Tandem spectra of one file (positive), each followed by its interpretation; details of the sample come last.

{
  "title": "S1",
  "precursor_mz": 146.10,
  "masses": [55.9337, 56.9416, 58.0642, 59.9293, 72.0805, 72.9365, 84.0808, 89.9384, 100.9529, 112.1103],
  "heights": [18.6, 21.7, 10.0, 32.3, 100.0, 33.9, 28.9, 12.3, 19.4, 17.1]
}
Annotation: Likely inorganic or metal-containing ion. This scan alone may not settle the call. RT 0.8 min.

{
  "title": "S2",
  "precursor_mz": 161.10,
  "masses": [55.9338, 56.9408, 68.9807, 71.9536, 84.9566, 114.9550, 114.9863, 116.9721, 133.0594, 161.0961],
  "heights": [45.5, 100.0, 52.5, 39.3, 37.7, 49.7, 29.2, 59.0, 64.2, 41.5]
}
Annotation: Likely inorganic or metal-containing ion. RT 0.8 min.

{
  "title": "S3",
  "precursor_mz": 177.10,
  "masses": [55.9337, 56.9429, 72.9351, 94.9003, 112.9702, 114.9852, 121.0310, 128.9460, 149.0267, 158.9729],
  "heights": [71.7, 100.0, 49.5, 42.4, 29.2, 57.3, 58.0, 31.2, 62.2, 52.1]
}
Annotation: Likely inorganic or metal-containing ion. This scan alone may not settle the call. RT 0.8 min.

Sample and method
Organism: Mus musculus
Instrument: ABI Sciex 5600 TripleTOF
Treatment: none (chow diet)
Genotype: wild type
Material: serum
Sample: chromatography: Reversed phase; ACQUITY UPLC BEH C18 (100 x 2.1mm,1.7um)
Data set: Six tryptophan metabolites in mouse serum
